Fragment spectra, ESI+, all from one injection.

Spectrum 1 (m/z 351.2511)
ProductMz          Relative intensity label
81.070             6                  C6H9+
83.086             4                  C6H11+
95.086             6                  C7H11+
109.101            4                  C8H13+
121.101            4
149.024            4
191.071            15
237.146            8                  C12H22NaO3+ loss of C7H14O
261.221            4                  C18H29O+ loss of CH7NaO3
351.251            100                precursor
Interpretation: Ion C19H36NaO4+, likely [M+Na]+ of C19H36O4; structure open. This scan alone may not settle the call. (p = 0.91). Observed at 5.7 min.

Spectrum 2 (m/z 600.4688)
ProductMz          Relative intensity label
59.050             7                  C3H7O+
87.044             7                  C4H7O2+
89.060             100                C4H9O2+
90.063             3
133.086            58                 C6H13O3+
177.113            13                 C8H17O4+
313.155            4
314.159            5
415.254            6                  C18H39O10+ loss of C12H27N
Interpretation: Likely Polidocanol, CCCCCCCCCCCCOCCOCCOCCOCCOCCOCCOCCOCCOCCO or a close isomer (C30H62O10, [M+NH4]+). (p = 0.85). Observed at 5.7 min.
Chance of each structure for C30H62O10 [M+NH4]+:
- Polidocanol, CCCCCCCCCCCCOCCOCCOCCOCCOCCOCCOCCOCCOCCO: 85%
- other: 15%

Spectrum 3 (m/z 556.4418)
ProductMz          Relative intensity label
87.044             4                  C4H7O2+
89.060             100                C4H9O2+
90.063             4
133.086            62                 C6H13O3+
177.112            13                 C8H17O4+
371.228            14                 C16H35O9+ loss of C12H27N
Interpretation: Likely Octaethylene glycol monododecyl ether, CCCCCCCCCCCCOCCOCCOCCOCCOCCOCCOCCOCCO or a close isomer (C28H58O9, [M+NH4]+). (p = 0.74). Observed at 5.7 min.
Chance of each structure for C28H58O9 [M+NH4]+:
- Octaethylene glycol monododecyl ether, CCCCCCCCCCCCOCCOCCOCCOCCOCCOCCOCCOCCO: 74%
- other: 26%

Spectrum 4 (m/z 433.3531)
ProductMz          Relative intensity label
57.034             31                 C3H5O+
67.055             34                 C5H7+
69.070             39                 C5H9+
75.044             32                 C3H7O2+
81.070             71                 C6H9+
83.086             37                 C6H11+
95.086             100                C7H11+
97.101             50                 C7H13+
109.101            54                 C8H13+
123.117            35                 C9H15+
Interpretation: Ion C24H49O6+, likely [M+H]+ of C24H48O6; structure open. (p = 0.74). Observed at 5.8 min.

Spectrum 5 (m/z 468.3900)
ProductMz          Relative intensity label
89.060             100
90.063             4
133.086            57
134.089            4
155.011            4
177.112            14
195.123            3
239.150            3
283.175            43                 C12H27O7+ loss of C12H27N
284.179            6
Interpretation: Ion C24H54NO7+, likely [M+NH4]+ of C24H50O7; structure open. (p = 0.89). Observed at 5.8 min.
Chance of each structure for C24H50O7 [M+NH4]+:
- Hexaethylene glycol monododecyl ether, CCCCCCCCCCCCOCCOCCOCCOCCOCCOCCO: 15%
- CCCCCCCCCCC(C)OCCOCCOCCOCCOCCOCCO (in silico): 5%
- CCCCCCCC(CCCC)OCCOCCOCCOCCOCCOCCO: 4%
- other: 76%

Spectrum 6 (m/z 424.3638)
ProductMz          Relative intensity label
69.070             5                  C5H9+
89.060             100
109.101            5                  C8H13+
133.086            70
149.096            19                 C10H13O+
151.097            5                  C6H15O4+
177.112            9
189.128            8                  C13H17O+
239.149            65                 C10H23O6+ loss of C12H27N
240.153            7
Interpretation: Tentatively Laureth-5, CCCCCCCCCCCCOCCOCCOCCOCCOCCO or a related isomer (C22H46O6, [M+NH4]+). Class: Organooxygen compounds. (p = 0.68). Observed at 5.8 min.
Chance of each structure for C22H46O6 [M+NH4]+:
- Laureth-5, CCCCCCCCCCCCOCCOCCOCCOCCOCCO: 68%
- other: 32%

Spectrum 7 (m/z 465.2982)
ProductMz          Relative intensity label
95.086             16                 C7H11+
107.047            16                 C5H8NaO+
109.101            17                 C8H13+
149.096            19                 C10H13O+
294.315            39
313.214            62                 C19H30NaO2+ loss of C9H12O2
357.279            28                 C24H37O2+ loss of C4H5NaO2
381.277            92                 C24H38NaO2+ loss of C4H4O2
382.280            17
465.299            100                precursor
Interpretation: Ion C28H42NaO4+, likely [M+Na]+ of C28H42O4; structure open. This scan alone may not settle the call. (p = 0.84). Observed at 5.8 min.

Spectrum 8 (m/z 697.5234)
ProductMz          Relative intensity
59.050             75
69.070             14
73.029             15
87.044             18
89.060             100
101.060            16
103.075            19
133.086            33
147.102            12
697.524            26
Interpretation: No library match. No formula scored well. Fragments with one fitting formula: 147.102 C7H15O3+, 133.086 C6H13O3+, 103.075 C5H11O2+, 101.060 C5H9O2+, 89.060 C4H9O2+, 87.044 C4H7O2+, 73.029 C3H5O2+, 69.070 C5H9+, 59.050 C3H7O+. Often a marker: 133.086 (polyethylene glycol unit), 89.060 (polyethylene glycol unit); isomers are possible. Observed at 5.8 min.

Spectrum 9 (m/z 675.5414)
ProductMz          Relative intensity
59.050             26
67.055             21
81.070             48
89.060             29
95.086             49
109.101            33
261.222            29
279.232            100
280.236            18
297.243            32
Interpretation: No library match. Tentative formulas, best first: C38H75O9+ 0.87. If right, neutral C38H74O9, [M+H]+. If C38H75O9+: main product ions: 297.243 C18H33O3+, 279.232 C18H31O2+, 261.222 C18H29O+, 109.101 C8H13+, 95.086 C7H11+, 81.070 C6H9+, 67.055 C5H7+, 59.050 C3H7O+. Observed at 5.8 min.

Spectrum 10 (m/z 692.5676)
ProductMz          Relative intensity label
59.050             20                 C3H7O+
67.055             18                 C5H7+
81.070             37                 C6H9+
89.060             31
95.086             35                 C7H11+
109.101            25                 C8H13+
261.222            29                 C18H29O+
279.232            100                C18H31O2+
297.243            44                 C18H33O3+
329.269            22                 C19H37O4+
Interpretation: Best ion formula, uncertain: C38H78NO9+. (p = 0.50). Observed at 5.8 min.

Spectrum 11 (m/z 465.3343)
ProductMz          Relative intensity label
83.086             2                  C6H11+
91.892             2
95.086             3                  C7H11+
109.101            3                  C8H13+
165.091            4                  C10H13O2+
175.110            3                  C10H16NaO+
294.317            2
313.214            8                  C19H30NaO2+ loss of C10H16O
381.277            5                  C24H38NaO2+ loss of C5H8O
465.334            100                precursor
Interpretation: Best ion formula, uncertain: C29H46NaO3+. (p = 0.66). Observed at 5.8 min.
Chance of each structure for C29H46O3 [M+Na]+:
- Testosterone decanoate, CCCCCCCCCC(=O)OC1CCC2C3CCC4=CC(=O)CCC4(C)C3CCC12C: 25%
- 7-Oxocholesteryl acetate, CC(=O)OC1CCC2(C)C(=CC(=O)C3C2CCC2(C)C(C(C)CCCC(C)C)CCC32)C1: 7%
- Nandrolone undecanoate, CCCCCCCCCCC(=O)OC1CCC2C3CCC4=CC(=O)CCC4C3CCC12C: 4%
- other: 64%

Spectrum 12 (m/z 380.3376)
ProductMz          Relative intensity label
89.060             88
90.063             4
107.070            7                  C4H11O3+
133.086            45
134.089            3
151.097            9                  C6H15O4+
177.112            8
195.123            100                C8H19O5+ loss of C12H27N
196.126            10
Interpretation: Tentatively 3,6,9,12-Tetraoxatetracosan-1-ol, CCCCCCCCCCCCOCCOCCOCCOCCO or a related isomer (C20H42O5, [M+NH4]+). Class: Organooxygen compounds. (p = 0.69). Observed at 5.8 min.
Chance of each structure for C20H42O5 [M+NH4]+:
- 3,6,9,12-Tetraoxatetracosan-1-ol, CCCCCCCCCCCCOCCOCCOCCOCCO: 69%
- 2-[2-[2-(2-dodecan-2-yloxyethoxy)ethoxy]ethoxy]ethanol, CCCCCCCCCCC(C)OCCOCCOCCOCCO: 9%
- 2-[2-[2-(2-dodecan-3-yloxyethoxy)ethoxy]ethoxy]ethanol, CCCCCCCCCC(CC)OCCOCCOCCOCCO: 6%
- other: 16%

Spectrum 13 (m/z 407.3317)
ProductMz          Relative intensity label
81.070             17                 C6H9+
95.086             18                 C7H11+
109.101            25                 C8H13+
123.117            14                 C9H15+
135.117            13                 C10H15+
149.096            100                C10H13O+
149.133            13                 C11H17+
175.112            13                 C12H15O+
189.128            49                 C13H17O+
203.143            13                 C14H19O+
Interpretation: Best ion formula, uncertain: C29H43O+. Another ion of the same compound would help confirm this. (p = 0.90). Observed at 5.8 min.

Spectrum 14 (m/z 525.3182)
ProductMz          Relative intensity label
69.070             14                 C5H9+
81.070             14                 C6H9+
83.086             16                 C6H11+
95.086             15                 C7H11+
98.984             11                 H4O4P+
104.107            18
155.011            22                 C3H8O5P+
184.074            22                 C9H12O4+•
353.306            100                C22H41O3+ loss of C3H9O6P
354.309            23
Interpretation: A weak lead: LPG 19:1, C25H49O9P, [M+H]+. (p = 0.58). Observed at 5.8 min.

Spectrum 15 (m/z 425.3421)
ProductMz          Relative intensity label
69.070             28                 C5H9+
81.070             35                 C6H9+
89.060             93
109.101            28                 C8H13+
133.086            55
149.096            100                C10H13O+
151.076            31                 C9H11O2+
165.091            75                 C10H13O2+
189.128            37                 C13H17O+
239.149            47
Interpretation: Tentatively alpha-Tocotrienol, CC(C)=CCCC(C)=CCCC(C)=CCCC1(C)CCc2c(C)c(O)c(C)c(C)c2O1 (C29H44O2, [M+H]+). (p = 0.51). Observed at 5.8 min.
Chance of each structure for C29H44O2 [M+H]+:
- alpha-Tocotrienol, CC(C)=CCCC(C)=CCCC(C)=CCCC1(C)CCc2c(C)c(O)c(C)c(C)c2O1: 51%
- C=CC(=C(C)CCC=C(C)CCCC(C)C)C1(C)CCc2c(C)c(O)c(C)c(C)c2O1: 4%
- CCC(C)=CCCC(C)=CCCC(C)=CCCC1CCc2c(C)c(O)c(C)c(C)c2O1: 3%
- other: 42%

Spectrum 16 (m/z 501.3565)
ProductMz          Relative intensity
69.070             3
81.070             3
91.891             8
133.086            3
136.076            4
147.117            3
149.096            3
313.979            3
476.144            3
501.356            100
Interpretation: Best ion formula, uncertain: C31H49O5+. This scan alone may not settle the call. Observed at 5.9 min.

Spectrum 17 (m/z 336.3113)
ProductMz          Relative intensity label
89.060             69
107.071            4                  C4H11O3+
133.086            12
151.097            100                C6H15O4+ loss of C12H27N
152.100            6
Interpretation: Likely Triethylene Glycol Monododecyl Ether, CCCCCCCCCCCCOCCOCCOCCO or a close isomer (C18H38O4, [M+NH4]+). (p = 0.77). Observed at 5.9 min.
Chance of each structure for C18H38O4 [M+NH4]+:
- Triethylene Glycol Monododecyl Ether, CCCCCCCCCCCCOCCOCCOCCO: 77%
- 2-[2-(2-dodecan-2-yloxyethoxy)ethoxy]ethanol, CCCCCCCCCCC(C)OCCOCCOCCO: 5%
- 2-[2-(2-dodecan-3-yloxyethoxy)ethoxy]ethanol, CCCCCCCCCC(CC)OCCOCCOCCO: 4%
- other: 14%

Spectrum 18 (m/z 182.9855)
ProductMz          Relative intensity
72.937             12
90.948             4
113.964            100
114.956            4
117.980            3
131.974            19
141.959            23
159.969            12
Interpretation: Reads as inorganic or metal-containing ion. (p = 0.80). Observed at 5.9 min.

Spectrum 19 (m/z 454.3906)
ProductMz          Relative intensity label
60.081             15                 C3H10N+
81.070             6                  C6H9+
84.081             19                 C5H10N+
85.029             100                C4H5O2+
95.086             7                  C7H11+
107.086            6                  C8H11+
109.101            6                  C8H13+
115.037            6
149.024            5
454.390            27                 precursor
Interpretation: Best ion formula, uncertain: C27H52NO4+. (p = 0.67). Observed at 5.9 min.

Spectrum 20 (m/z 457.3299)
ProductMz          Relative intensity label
81.070             27                 C6H9+
93.070             16                 C7H9+
95.086             20                 C7H11+
109.101            20                 C8H13+
149.096            39                 C10H13O+
165.055            16                 C9H9O3+
165.091            49                 C10H13O2+
167.070            14                 C9H11O3+
181.086            16                 C10H13O3+
457.329            100                precursor
Interpretation: Best ion formula, uncertain: C29H45O4+. This scan alone may not settle the call. (p = 0.83). Observed at 5.9 min.
Chance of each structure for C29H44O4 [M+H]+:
- CC(=CCCC(C)=CCCC1(C)CCc2c(C)c(O)c(C)c(C)c2O1)CCC=C(CO)CO: 11%
- CC(=CCCC1(C)CCc2c(C)c(O)c(C)c(C)c2O1)CCC=C(C)CCCC(C)C(=O)O (in silico): 3%
- other: 86%

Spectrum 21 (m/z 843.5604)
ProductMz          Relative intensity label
59.050             11                 C3H7O+
70.065             29                 C4H8N+
86.097             39                 C5H12N+
89.060             12
120.081            9                  C8H10N+
130.050            7                  C5H8NO3+
133.086            7
147.077            21                 C5H11N2O3+
244.130            100                C10H18N3O4+
245.133            12
Interpretation: Best ion formula, uncertain: C45H75N6O9+. (p = 0.79). Observed at 5.9 min.

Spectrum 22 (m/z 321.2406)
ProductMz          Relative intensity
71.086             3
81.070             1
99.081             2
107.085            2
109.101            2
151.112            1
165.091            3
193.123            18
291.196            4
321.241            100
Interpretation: Best ion formula, uncertain: C18H34NaO3+. Observed at 5.9 min.

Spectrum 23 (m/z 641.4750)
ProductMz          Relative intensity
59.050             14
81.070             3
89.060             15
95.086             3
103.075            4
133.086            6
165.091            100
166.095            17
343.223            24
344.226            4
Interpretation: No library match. Tentative formulas, best first: C35H65N2O8+ 0.18. Fragments with one fitting formula: 165.091 C10H13O2+, 133.086 C6H13O3+, 89.060 C4H9O2+, 59.050 C3H7O+. Observed at 5.9 min.

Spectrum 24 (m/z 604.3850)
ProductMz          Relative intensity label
87.044             45                 C4H7O2+
89.060             6
121.065            18                 C8H9O+
163.076            10                 C10H11O2+
177.128            100                C12H17O+
178.131            10
207.102            55                 C12H15O3+
219.138            9                  C14H19O2+
263.165            57                 C16H23O3+
264.168            10
Interpretation: Likely Cc1cc(CCC(=O)OCCOCCOCCOC(=O)CCc2cc(C)c(O)c(C(C)(C)C)c2)cc(C(C)(C)C)c1O (C34H50O8, [M+NH4]+). (p = 0.84). Observed at 6.0 min.
Chance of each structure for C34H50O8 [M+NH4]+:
- Cc1cc(CCC(=O)OCCOCCOCCOC(=O)CCc2cc(C)c(O)c(C(C)(C)C)c2)cc(C(C)(C)C)c1O: 84%
- other: 16%

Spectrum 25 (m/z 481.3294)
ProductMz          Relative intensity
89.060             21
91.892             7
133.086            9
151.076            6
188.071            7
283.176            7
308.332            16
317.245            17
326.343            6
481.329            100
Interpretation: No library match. No formula scored well. Fragments with one fitting formula: 151.076 C9H11O2+, 133.086 C6H13O3+, 89.060 C4H9O2+. Often a marker: 133.086 (polyethylene glycol unit), 89.060 (polyethylene glycol unit); isomers are possible. Observed at 6.0 min.

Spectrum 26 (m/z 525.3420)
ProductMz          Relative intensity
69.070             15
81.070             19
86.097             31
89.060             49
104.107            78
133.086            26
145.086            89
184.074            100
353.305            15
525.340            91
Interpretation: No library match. No formula scored well. Fragments with one fitting formula: 145.086 C7H13O3+, 133.086 C6H13O3+, 104.107 C5H14NO+, 89.060 C4H9O2+, 86.097 C5H12N+, 81.070 C6H9+, 69.070 C5H9+. Often a marker: 133.086 (polyethylene glycol unit), 104.107 (choline), 89.060 (polyethylene glycol unit); isomers are possible. Observed at 6.0 min.

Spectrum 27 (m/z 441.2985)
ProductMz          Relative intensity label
85.029             19                 C4H5O2+
90.977             37
93.070             16                 C7H9+
95.086             30                 C7H11+
107.086            18                 C8H11+
109.101            19                 C8H13+
158.964            19
165.091            100                C10H13O2+
167.071            25                 C9H11O3+
441.298            80                 precursor
Interpretation: Best ion formula, uncertain: C26H42NaO4+. (p = 0.51). Observed at 6.0 min.
Chance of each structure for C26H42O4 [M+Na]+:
- 11'-Carboxy-alpha-chromanol, Cc1c(C)c2c(c(C)c1O)CCC(C)(CCCC(C)CCCC(C)CCC(=O)O)O2: 29%
- Cc1c(C)c2c(c(C)c1OCOCO)CCC(C)(C=CCC(C)CCCC(C)C)O2: 11%
- other: 60%

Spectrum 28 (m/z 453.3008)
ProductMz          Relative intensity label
81.070             27                 C6H9+
85.029             31                 C4H5O2+
93.070             29                 C7H9+
95.086             32                 C7H11+
109.101            25                 C8H13+
121.101            22
137.060            76                 C8H9O2+
165.091            100                C10H13O2+
230.082            27
256.097            40
Interpretation: Best ion formula, uncertain: C29H41O4+. (p = 0.52). Observed at 6.0 min.
Chance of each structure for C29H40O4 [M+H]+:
- dihydrocelastrol, Cc1c(O)c(O)cc2c1CC=C1C2(C)CCC2(C)C3CC(C)(C(=O)O)CCC3(C)CCC12C: 48%
- other: 52%

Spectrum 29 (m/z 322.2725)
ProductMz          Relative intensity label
62.061             100                C2H8NO+
67.055             20                 C5H7+
69.070             24                 C5H9+
81.070             35                 C6H9+
95.086             36                 C7H11+
111.027            56
123.080            34                 C8H11O+ loss of C10H26NNaO
291.178            32
291.196            19
322.272            59                 precursor
Interpretation: Tentatively Palmitoylethanolamide, CCCCCCCCCCCCCCCC(=O)NCCO or a related isomer (C18H37NO2, [M+Na]+). Another ion of the same compound would help confirm this. (p = 0.68). Observed at 6.0 min.

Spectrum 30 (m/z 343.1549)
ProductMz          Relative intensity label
67.055             3
95.086             3
105.034            66                 C7H5O+
106.037            5
163.076            100                C10H11O2+ loss of C10H12O3
164.079            10
231.066            9                  C13H11O4+ loss of C7H12O
Interpretation: Tentatively Di(propylene glycol) dibenzoate, CC(COCC(C)OC(=O)c1ccccc1)OC(=O)c1ccccc1 (C20H22O5, [M+H]+). (p = 0.59). Observed at 6.0 min.
Chance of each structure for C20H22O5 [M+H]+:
- Di(propylene glycol) dibenzoate, CC(COCC(C)OC(=O)c1ccccc1)OC(=O)c1ccccc1: 59%
- 2-(2-benzoyloxypropoxy)propyl benzoate, CC(COC(=O)c1ccccc1)OCC(C)OC(=O)c1ccccc1: 11%
- 3-(3-benzoyloxypropoxy)propyl benzoate, O=C(OCCCOCCCOC(=O)c1ccccc1)c1ccccc1: 10%
- 2-(1-benzoyloxypropan-2-yloxy)propyl benzoate, CC(COC(=O)c1ccccc1)OC(C)COC(=O)c1ccccc1: 9%
- other: 11%

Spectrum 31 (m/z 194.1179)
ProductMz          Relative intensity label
58.066             16                 C3H8N+ loss of C8H8O2
60.045             5                  C2H6NO+ loss of C9H10O
89.060             13
93.070             7                  C7H9+ loss of C4H7NO2
107.086            5                  C8H11+ loss of C3H5NO2
135.044            49                 C8H7O2+ loss of C3H9N
135.117            41                 C10H15+ loss of CHNO2
136.048            5
136.120            5
194.118            100                precursor
Interpretation: Best ion formula, uncertain: C11H16NO2+. (p = 0.80). Observed at 6.0 min.
Chance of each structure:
- (3-carboxyphenyl)methyl-trimethylazanium, C[N+](C)(C)Cc1cccc(C(=O)O)c1 as [M]+: 30%
- (4-carboxyphenyl)methyl-trimethylazanium, C[N+](C)(C)Cc1ccc(C(=O)O)cc1 as [M]+: 17%
- 1,3-Benzodioxolylbutanamine, CCC(N)Cc1ccc2c(c1)OCO2 as [M+H]+: 7%
- other: 46%

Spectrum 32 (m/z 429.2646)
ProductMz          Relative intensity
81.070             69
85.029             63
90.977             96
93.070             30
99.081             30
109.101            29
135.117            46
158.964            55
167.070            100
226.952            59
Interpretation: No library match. No formula scored well. Fragments with one fitting formula: 167.070 C9H11O3+, 135.117 C10H15+, 109.101 C8H13+, 99.081 C6H11O+, 93.070 C7H9+, 85.029 C4H5O2+, 81.070 C6H9+. Observed at 6.0 min.

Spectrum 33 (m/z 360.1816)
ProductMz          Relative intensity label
58.066             3
91.054             8                  C7H7+
105.034            36                 C7H5O+
163.076            100                C10H11O2+ loss of C10H15NO3
164.079            11
268.300            4
Interpretation: Tentatively Di(propylene glycol) dibenzoate, CC(COCC(C)OC(=O)c1ccccc1)OC(=O)c1ccccc1 (C20H22O5, [M+NH4]+). (p = 0.62). Observed at 6.0 min.
Chance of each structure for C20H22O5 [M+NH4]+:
- Di(propylene glycol) dibenzoate, CC(COCC(C)OC(=O)c1ccccc1)OC(=O)c1ccccc1: 62%
- 2-(2-benzoyloxypropoxy)propyl benzoate, CC(COC(=O)c1ccccc1)OCC(C)OC(=O)c1ccccc1: 14%
- 2-(1-benzoyloxypropan-2-yloxy)propyl benzoate, CC(COC(=O)c1ccccc1)OC(C)COC(=O)c1ccccc1: 6%
- 3-(3-benzoyloxypropoxy)propyl benzoate, O=C(OCCCOCCCOC(=O)c1ccccc1)c1ccccc1: 4%
- other: 14%

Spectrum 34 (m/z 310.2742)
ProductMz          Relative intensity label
67.055             67                 C5H7+
81.070             100                C6H9+
93.070             20                 C7H9+
95.086             99                 C7H11+
107.086            18                 C8H11+
109.101            49                 C8H13+
121.101            19
123.117            31                 C9H15+ loss of C10H21NO2
277.217            33
293.248            18                 C19H33O2+ loss of NH3
Interpretation: A weak lead: FA 18:3 methyl ester, C19H32O2, [M+NH4]+. (p = 0.56). Observed at 6.0 min.

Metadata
Source: Mus musculus
Acquired on: Q Exactive
Study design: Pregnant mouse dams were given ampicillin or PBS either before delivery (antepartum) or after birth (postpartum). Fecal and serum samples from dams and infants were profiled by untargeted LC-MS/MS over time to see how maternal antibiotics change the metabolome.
Method: C18 positive mode DDA Q Exactive
Material: feces
Data set: Maternal Infant Mouse Antibiotics
Keywords: antibiotics, milk
